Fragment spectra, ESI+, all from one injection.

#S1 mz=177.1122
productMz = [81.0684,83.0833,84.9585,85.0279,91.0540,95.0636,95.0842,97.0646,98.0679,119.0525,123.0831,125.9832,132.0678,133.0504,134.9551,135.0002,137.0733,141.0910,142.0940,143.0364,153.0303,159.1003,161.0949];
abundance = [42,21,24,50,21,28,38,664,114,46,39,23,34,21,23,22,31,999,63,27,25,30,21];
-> Ion C8H17O4+, likely [M+H]+ of C8H16O4; structure open. This scan alone may not settle the call. Retention time: 2.5 min.
Candidates for C8H16O4 [M+H]+, with the chance of each: CC(O)C1(O)CCC(O)OC1C (in silico), p=0.16 | 2,3-Dihydropyrenophorolic acid, CC(O)CCC(O)CCC(=O)O, p=0.03 | not listed, p=0.81
Assigned peaks: 85.0279 C4H5O2+ | 97.0646 C6H9O+ | 141.0910 C8H13O2+

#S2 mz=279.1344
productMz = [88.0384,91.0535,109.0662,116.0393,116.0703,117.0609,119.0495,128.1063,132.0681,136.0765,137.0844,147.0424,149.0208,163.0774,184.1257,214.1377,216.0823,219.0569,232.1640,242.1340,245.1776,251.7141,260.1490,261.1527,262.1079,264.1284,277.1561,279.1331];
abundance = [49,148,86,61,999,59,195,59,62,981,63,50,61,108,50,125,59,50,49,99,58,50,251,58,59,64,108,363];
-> [M+H]+ of C14H18N2O4; a weak lead is tyrosyl-proline, NC(Cc1ccc(O)cc1)C(=O)N1CCCC1C(=O)O or something close to it. Class: Carboxylic acids and derivatives. Retention time: 2.6 min.
Candidates for C14H18N2O4 [M+H]+, with the chance of each: tyrosyl-proline, NC(Cc1ccc(O)cc1)C(=O)N1CCCC1C(=O)O, p=0.32 | not listed, p=0.68
Assigned peaks: 88.0384 C3H6NO2+ | 91.0535 C7H7+ | 116.0703 C5H10NO2+ | 119.0495 C8H7O+ | 128.1063 C7H14NO+ | 136.0765 C8H10NO+ | 262.1079 C14H16NO4+ | 279.1331 C14H19N2O4+ precursor

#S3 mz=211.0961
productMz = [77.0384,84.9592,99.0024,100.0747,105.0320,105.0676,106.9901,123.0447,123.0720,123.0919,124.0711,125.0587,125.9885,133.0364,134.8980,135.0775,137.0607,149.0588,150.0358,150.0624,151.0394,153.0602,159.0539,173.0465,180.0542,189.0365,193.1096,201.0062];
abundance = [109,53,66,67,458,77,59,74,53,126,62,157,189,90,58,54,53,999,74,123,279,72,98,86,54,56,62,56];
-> Tentative composition C11H15O4+. Retention time: 2.6 min.
Candidates for C11H14O4 [M+H]+, with the chance of each: 2-(2-Hydroxyethoxy)ethyl benzoate, O=C(OCCOCCO)c1ccccc1, p=0.38 | 2-(methoxymethoxy)ethyl benzoate, COCOCCOC(=O)c1ccccc1, p=0.05 | not listed, p=0.57
Assigned peaks: 77.0384 C6H5+ | 123.0447 C7H7O2+ | 125.0587 C7H9O2+ | 149.0588 C9H9O2+ | 151.0394 C8H7O3+

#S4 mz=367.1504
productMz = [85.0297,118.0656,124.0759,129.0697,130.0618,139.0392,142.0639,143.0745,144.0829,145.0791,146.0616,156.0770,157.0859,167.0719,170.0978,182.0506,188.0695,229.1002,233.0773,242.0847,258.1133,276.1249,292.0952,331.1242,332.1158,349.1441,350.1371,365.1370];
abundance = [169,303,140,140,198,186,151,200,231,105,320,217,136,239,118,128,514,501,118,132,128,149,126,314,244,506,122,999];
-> Tentative composition C17H23N2O7+. This scan alone may not settle the call. Retention time: 2.6 min.

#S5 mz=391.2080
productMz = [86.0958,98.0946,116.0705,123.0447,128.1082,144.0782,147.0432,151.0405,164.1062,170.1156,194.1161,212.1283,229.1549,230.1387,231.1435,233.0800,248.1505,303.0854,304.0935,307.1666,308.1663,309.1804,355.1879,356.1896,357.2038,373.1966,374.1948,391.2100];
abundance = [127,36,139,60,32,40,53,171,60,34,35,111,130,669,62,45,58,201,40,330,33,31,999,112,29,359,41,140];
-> Ion C17H31N2O8+, likely [M+H]+ of C17H30N2O8; structure open. Retention time: 2.6 min.

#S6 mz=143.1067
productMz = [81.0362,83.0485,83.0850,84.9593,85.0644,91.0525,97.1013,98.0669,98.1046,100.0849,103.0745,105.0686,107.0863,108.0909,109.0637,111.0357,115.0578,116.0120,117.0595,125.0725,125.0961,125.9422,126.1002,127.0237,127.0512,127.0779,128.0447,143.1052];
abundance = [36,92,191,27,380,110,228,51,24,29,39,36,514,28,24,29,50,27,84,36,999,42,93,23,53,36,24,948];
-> Composition C8H15O2+; not identified further. This scan alone may not settle the call. Retention time: 2.6 min.
Assigned peaks: 83.0485 C5H7O+ | 83.0850 C6H11+ | 85.0644 C5H9O+ | 97.1013 C7H13+ | 107.0863 C8H11+ | 125.0961 C8H13O+ | 143.1052 C8H15O2+ precursor

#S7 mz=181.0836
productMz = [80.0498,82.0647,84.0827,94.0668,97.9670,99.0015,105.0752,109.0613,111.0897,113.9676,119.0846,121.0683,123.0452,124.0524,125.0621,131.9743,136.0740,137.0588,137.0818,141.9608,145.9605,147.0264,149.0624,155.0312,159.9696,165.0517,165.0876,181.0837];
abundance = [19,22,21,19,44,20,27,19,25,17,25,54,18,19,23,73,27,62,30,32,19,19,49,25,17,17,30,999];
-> Small ions: 137.0818 C6H9N4+. Retention time: 2.6 min.

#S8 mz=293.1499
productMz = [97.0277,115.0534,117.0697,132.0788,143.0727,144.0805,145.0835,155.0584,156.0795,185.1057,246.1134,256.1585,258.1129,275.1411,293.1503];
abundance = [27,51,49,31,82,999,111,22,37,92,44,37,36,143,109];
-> Ion C15H21N2O4+, likely [M+H]+ of C15H20N2O4; structure open. Retention time: 2.7 min.
Assigned peaks: 115.0534 C9H7+ | 117.0697 C9H9+ | 144.0805 C10H10N+ | 293.1503 C15H21N2O4+ precursor

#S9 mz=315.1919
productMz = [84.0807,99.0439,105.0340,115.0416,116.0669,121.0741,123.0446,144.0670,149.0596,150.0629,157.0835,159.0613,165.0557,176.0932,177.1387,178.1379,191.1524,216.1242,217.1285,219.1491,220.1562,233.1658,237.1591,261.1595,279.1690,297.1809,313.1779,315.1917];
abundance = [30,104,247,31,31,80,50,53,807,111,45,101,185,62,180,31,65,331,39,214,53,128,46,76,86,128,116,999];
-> Mass differences fit H2O to 297.1809. Small ions: 99.0439 C5H7O2+. Retention time: 2.7 min.

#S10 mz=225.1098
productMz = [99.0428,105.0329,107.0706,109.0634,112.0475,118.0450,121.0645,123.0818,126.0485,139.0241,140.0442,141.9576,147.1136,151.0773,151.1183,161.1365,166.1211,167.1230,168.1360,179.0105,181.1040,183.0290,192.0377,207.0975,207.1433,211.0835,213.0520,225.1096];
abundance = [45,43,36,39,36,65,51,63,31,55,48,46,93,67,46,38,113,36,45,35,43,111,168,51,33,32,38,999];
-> Tentative composition C10H18NaO4+. The call may need more than this one scan. Retention time: 2.7 min.

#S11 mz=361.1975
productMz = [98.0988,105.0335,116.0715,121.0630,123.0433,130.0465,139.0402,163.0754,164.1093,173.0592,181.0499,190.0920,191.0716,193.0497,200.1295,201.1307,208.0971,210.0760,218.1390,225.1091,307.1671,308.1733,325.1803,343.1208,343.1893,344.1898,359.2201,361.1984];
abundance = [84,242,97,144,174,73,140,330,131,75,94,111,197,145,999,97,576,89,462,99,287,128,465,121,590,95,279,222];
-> Tentative composition C16H29N2O7+. This scan alone may not settle the call. Retention time: 2.7 min.

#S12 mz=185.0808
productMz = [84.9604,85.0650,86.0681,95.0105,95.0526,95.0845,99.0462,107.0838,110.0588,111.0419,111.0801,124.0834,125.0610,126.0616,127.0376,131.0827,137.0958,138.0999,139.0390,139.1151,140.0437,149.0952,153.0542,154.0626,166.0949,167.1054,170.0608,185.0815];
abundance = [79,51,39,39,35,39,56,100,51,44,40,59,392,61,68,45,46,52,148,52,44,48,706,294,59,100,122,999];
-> Ion C9H13O4+, likely [M+H]+ of C9H12O4; structure open. This scan alone may not settle the call. Retention time: 2.7 min.
Candidates for C9H12O4 [M+H]+, with the chance of each: 3,4,5-Trimethoxyphenol, COc1cc(O)cc(OC)c1OC, p=0.32 | 2,4,5-trimethoxyphenol, COc1cc(OC)c(OC)cc1O, p=0.13 | 2,3,5-trimethoxyphenol, COc1cc(O)c(OC)c(OC)c1, p=0.04 | not listed, p=0.51
Assigned peaks: 85.0650 C5H9O+ | 95.0845 C7H11+ | 111.0801 C7H11O+ | 139.0390 C7H7O3+ | 153.0542 C8H9O3+ | 154.0626 C8H10O3+• | 185.0815 C9H13O4+ precursor

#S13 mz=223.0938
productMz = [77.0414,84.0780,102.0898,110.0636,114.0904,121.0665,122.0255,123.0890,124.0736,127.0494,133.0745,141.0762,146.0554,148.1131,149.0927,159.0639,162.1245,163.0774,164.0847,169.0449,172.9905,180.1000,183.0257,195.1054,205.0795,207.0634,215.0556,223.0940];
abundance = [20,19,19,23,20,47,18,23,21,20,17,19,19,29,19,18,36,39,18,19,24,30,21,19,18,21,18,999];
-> Tentative composition C10H16NaO4+. This scan alone may not settle the call. Retention time: 2.7 min.

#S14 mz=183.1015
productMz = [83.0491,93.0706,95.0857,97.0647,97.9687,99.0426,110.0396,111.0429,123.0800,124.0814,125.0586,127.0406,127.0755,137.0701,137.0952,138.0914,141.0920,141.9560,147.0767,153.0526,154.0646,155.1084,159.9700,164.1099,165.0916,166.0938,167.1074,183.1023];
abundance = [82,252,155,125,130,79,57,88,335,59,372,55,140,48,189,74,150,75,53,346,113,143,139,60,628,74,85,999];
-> Ion C10H15O3+, likely [M+H]+ of C10H14O3; structure open. This scan alone may not settle the call. Retention time: 2.7 min.
Assigned peaks: 83.0491 C5H7O+ | 93.0706 C7H9+ | 95.0857 C7H11+ | 97.0647 C6H9O+ | 123.0800 C8H11O+ | 125.0586 C7H9O2+ | 127.0755 C7H11O2+ | 137.0952 C9H13O+ | 165.0916 C10H13O2+ | 183.1023 C10H15O3+ precursor

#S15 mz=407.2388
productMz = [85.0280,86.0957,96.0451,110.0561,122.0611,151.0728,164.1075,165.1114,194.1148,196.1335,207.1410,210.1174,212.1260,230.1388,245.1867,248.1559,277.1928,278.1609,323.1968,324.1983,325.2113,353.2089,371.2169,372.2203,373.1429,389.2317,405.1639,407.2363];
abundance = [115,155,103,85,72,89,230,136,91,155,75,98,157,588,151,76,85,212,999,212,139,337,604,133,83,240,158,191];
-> Tentative composition C18H35N2O8+. Retention time: 2.7 min.
Assigned peaks: 85.0280 C4H5O2+ | 86.0957 C5H12N+ | 96.0451 C5H6NO+ | 164.1075 C10H14NO+ | 165.1114 C7H17O4+ | 196.1335 C11H18NO2+ | 230.1388 C11H20NO4+ | 245.1867 C12H25N2O3+ | 323.1968 C17H27N2O4+ | 325.2113 C17H29N2O4+ | 371.2169 C18H31N2O6+ | 407.2363 C18H35N2O8+ precursor

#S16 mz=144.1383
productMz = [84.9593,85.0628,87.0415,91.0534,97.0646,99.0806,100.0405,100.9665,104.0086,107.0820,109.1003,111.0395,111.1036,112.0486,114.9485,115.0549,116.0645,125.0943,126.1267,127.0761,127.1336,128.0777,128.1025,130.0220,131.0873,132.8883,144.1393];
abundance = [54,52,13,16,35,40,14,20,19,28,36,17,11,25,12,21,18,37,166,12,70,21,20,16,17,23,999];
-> Composition C8H18NO+; not identified further. Retention time: 2.8 min.

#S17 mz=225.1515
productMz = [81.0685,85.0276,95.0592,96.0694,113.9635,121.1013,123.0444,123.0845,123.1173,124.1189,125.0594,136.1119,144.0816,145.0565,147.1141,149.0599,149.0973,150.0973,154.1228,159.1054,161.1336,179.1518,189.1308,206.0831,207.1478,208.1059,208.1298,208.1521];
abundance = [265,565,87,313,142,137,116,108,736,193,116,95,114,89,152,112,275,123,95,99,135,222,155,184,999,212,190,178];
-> Mass differences fit 2 H2O to 189.1308. Retention time: 2.8 min.

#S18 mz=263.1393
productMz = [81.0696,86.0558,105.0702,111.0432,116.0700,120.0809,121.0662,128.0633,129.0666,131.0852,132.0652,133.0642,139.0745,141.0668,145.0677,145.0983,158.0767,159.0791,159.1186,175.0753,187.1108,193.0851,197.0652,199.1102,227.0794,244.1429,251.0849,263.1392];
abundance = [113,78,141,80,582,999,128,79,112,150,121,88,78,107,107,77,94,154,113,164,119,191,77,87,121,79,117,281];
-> Tentative composition C14H19N2O3+. Class: Carboxylic acids and derivatives. Retention time: 2.8 min.
Candidates for C14H18N2O3 [M+H]+, with the chance of each: Reposal, CCC1(C2=CC3CCC(C2)C3)C(=O)NC(=O)NC1=O, p=0.33 | not listed, p=0.67
Assigned peaks: 81.0696 C6H9+ | 105.0702 C8H9+ | 111.0432 C6H7O2+ | 116.0700 C5H10NO2+ | 120.0809 C8H10N+ | 129.0666 C5H9N2O2+ | 131.0852 C10H11+ | 132.0652 C5H10NO3+ | 133.0642 C9H9O+ | 139.0745 C8H11O2+ | 175.0753 C11H11O2+ | 187.1108 C13H15O+ | 193.0851 C11H13O3+ | 263.1392 C14H19N2O3+ precursor

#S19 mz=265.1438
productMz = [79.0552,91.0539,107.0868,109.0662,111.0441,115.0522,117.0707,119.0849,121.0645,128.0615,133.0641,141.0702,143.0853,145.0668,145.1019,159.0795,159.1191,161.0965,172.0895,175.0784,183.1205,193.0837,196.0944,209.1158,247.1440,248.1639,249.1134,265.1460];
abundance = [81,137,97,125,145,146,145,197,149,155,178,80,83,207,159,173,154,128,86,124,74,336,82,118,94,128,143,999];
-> Mass differences fit C6H10O4 to 119.0849. Small ions: 143.0853 C11H11+, 121.0645 C8H9O+, 111.0441 C6H7O2+, 91.0539 C7H7+. Often a marker: 91.0539 (benzyl or tropylium); isomers are possible. Retention time: 2.8 min.

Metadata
Species: Homo sapiens
Instrument: maXis
Extract: ethanol extraction
Recent antibiotic use: <1 month
Material: stool
Data set: CMI - UVA Fecal Metabolomics 10.11.2018
Repository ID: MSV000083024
